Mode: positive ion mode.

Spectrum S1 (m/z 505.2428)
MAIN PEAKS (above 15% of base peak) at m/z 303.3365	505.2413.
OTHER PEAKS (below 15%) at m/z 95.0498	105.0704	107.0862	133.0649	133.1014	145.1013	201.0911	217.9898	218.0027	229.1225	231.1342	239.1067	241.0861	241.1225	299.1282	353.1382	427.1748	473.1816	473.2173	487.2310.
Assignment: Best ion formula, uncertain: C27H37O9+. Confidence 0.81. Eluted at 652 s.
Annotated peaks: 505.2413 = C27H37O9+ precursor; 473.2173 = C26H33O8+; 427.1748 = C24H27O7+; 299.1282 = C18H19O4+; 241.1225 = C16H17O2+; 241.0861 = C15H13O3+; 239.1067 = C16H15O2+; 229.1225 = C15H17O2+; 201.0911 = C13H13O2+; 145.1013 = C11H13+; 133.1014 = C10H13+; 133.0649 = C9H9O+; 107.0862 = C8H11+; 105.0704 = C8H9+; 95.0498 = C6H7O+

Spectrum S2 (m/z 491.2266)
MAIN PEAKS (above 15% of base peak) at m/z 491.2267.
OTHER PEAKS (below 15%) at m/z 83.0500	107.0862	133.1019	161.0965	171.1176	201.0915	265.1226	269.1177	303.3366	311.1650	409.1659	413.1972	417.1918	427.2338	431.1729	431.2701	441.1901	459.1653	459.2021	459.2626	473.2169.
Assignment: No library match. No formula scored well. Mass differences fit H2O to 473.2169, CH4O to 459.2021, C6H12O6 to 311.1650. By mass alone: 171.1176 C13H15+, 133.1019 C10H13+, 107.0862 C8H11+, 83.0500 C5H7O+. Eluted at 652 s.

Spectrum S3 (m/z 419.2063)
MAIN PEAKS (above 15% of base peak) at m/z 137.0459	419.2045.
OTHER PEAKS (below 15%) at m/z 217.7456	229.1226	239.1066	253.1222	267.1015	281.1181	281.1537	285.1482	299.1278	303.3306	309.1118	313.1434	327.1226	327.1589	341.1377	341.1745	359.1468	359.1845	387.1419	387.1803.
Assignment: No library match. No formula scored well. Mass differences fit CH4O to 387.1803. By mass alone: 137.0459 C5H5N4O+. Eluted at 652 s.

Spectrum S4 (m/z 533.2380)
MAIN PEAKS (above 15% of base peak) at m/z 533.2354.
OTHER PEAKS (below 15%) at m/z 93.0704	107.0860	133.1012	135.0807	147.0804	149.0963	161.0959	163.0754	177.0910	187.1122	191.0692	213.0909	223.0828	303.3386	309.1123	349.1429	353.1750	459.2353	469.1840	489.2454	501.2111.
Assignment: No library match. No formula scored well. Mass differences fit C6H12O6 to 353.1750. By mass alone: 149.0963 C10H13O+, 135.0807 C9H11O+, 133.1012 C10H13+, 107.0860 C8H11+, 93.0704 C7H9+. Eluted at 652 s.

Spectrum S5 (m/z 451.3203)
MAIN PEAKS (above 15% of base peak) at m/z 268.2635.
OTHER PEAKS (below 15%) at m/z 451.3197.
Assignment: Best ion formula, uncertain: C22H47N2O5S+. Confidence 0.73. Eluted at 652 s.
Annotated peaks: 451.3197 = C22H47N2O5S+ precursor; 268.2635 = C17H34NO+
Possible structures for C22H46N2O5S [M+H]+ (probability): CCCCCCCCCCCCCC(=O)NCCC[N+](C)(C)CC(O)CS(=O)(=O)[O-], p=29%; other, p=71%

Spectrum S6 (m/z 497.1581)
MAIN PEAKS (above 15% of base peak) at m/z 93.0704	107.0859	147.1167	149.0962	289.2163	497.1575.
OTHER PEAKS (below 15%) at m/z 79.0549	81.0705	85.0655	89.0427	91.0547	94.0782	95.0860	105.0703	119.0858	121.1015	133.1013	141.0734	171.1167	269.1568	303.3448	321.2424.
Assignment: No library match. No formula scored well. By mass alone: 171.1167 C13H15+, 149.0962 C10H13O+, 147.1167 C11H15+, 133.1013 C10H13+, 121.1015 C9H13+, 119.0858 C9H11+, 107.0859 C8H11+, 105.0703 C8H9+, 95.0860 C7H11+, 93.0704 C7H9+, 91.0547 C7H7+, 85.0655 C5H9O+, 81.0705 C6H9+, 79.0549 C6H7+. Possible markers: 91.0547 (benzyl or tropylium). Eluted at 654 s.

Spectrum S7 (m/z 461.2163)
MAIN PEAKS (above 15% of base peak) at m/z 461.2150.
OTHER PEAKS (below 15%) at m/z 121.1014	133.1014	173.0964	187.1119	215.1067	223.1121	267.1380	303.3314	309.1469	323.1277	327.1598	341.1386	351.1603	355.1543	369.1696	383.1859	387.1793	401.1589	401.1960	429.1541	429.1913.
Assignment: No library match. No formula scored well. Mass differences fit CH4O to 429.1913, C2H4O2 to 401.1960. By mass alone: 133.1014 C10H13+, 121.1014 C9H13+. Eluted at 656 s.

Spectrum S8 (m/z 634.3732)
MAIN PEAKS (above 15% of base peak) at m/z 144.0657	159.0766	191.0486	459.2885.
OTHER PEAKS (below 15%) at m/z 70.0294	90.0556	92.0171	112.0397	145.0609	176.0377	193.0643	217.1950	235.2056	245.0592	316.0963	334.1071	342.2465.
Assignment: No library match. No formula scored well. By mass alone: 159.0766 C6H11N2O3+, 145.0609 C5H9N2O3+, 144.0657 C6H10NO3+, 90.0556 C3H8NO2+. Eluted at 658 s.

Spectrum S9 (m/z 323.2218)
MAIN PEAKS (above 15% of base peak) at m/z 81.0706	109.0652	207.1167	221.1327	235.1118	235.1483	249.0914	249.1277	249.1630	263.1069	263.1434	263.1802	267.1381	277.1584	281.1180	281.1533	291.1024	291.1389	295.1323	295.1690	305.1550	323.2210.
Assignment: Best ion formula, uncertain: C19H31O4+. Eluted at 658 s.

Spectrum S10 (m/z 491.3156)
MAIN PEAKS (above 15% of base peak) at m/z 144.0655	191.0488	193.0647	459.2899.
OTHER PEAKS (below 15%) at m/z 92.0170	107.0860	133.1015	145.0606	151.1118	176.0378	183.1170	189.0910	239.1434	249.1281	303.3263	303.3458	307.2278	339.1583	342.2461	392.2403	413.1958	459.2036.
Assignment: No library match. No formula scored well. Mass differences fit CH4O to 459.2899. By mass alone: 151.1118 C10H15O+, 145.0606 C5H9N2O3+, 144.0655 C6H10NO3+, 133.1015 C10H13+, 107.0860 C8H11+. Eluted at 659 s.

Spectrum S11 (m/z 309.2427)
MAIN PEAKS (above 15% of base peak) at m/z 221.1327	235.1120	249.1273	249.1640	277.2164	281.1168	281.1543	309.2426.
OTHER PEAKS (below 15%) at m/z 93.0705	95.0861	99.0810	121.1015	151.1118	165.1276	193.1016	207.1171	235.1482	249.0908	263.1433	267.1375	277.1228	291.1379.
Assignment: Best ion formula, uncertain: C19H33O3+. Eluted at 660 s.

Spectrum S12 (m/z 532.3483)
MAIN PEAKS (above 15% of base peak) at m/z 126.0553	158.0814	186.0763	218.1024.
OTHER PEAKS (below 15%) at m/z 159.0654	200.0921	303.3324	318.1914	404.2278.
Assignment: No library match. Formula candidates: C27H50NO9+, score 0.73. Under C27H50NO9+: peaks explained: 318.1914 C15H28NO6+, 218.1024 C9H16NO5+, 186.0763 C8H12NO4+, 159.0654 C7H11O4+, 158.0814 C7H12NO3+. Eluted at 666 s.

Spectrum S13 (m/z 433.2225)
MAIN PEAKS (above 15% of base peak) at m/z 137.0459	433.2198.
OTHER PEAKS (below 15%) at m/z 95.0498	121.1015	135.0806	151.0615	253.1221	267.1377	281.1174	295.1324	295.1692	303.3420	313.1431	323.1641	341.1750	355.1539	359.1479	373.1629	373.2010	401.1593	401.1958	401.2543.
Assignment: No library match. No formula scored well. Mass differences fit C2H4O2 to 373.2010. By mass alone: 151.0615 C6H7N4O+, 137.0459 C5H5N4O+, 135.0806 C9H11O+, 121.1015 C9H13+, 95.0498 C6H7O+. Eluted at 667 s.

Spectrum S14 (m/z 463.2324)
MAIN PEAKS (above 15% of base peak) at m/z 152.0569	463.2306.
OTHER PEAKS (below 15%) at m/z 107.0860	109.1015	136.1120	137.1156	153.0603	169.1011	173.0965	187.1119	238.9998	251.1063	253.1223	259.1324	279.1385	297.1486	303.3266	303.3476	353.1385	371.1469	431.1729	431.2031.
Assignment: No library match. No formula scored well. By mass alone: 169.1011 C13H13+, 136.1120 C9H14N+, 109.1015 C8H13+, 107.0860 C8H11+. Eluted at 668 s.

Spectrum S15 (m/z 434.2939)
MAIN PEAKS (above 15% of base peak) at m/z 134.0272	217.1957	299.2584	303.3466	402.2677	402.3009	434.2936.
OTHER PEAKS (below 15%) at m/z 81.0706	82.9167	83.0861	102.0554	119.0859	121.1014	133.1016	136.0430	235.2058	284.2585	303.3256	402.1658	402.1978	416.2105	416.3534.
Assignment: C22H44NO5S+; most likely C22H43NO5S as [M+H]+. No structure assigned. A better scan would help confirm this. Confidence 0.84. Eluted at 674 s.
Annotated peaks: 434.2936 = C22H44NO5S+ precursor; 402.2677 = C21H40NO4S+; 299.2584 = C18H35O3+; 284.2585 = C17H34NO2+; 235.2058 = C16H27O+; 217.1957 = C16H25+; 136.0430 = C4H10NO2S+; 134.0272 = C4H8NO2S+; 133.1016 = C10H13+; 121.1014 = C9H13+; 119.0859 = C9H11+; 102.0554 = C4H8NO2+; 83.0861 = C6H11+; 81.0706 = C6H9+

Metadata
Listed for the study as a whole: Synechococcus, environmental samples
Mass spectrometer: Orbitrap QExactive HF
Study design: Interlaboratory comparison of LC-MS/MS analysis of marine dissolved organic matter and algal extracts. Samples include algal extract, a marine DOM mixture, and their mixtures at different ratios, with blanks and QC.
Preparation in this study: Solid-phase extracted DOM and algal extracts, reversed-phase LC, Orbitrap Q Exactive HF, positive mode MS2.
Material: mixture of algal extract and marine DOM
Study: DOM Interlab-LCMS 2021 - lab15
Tags: DOM, Interlab Study
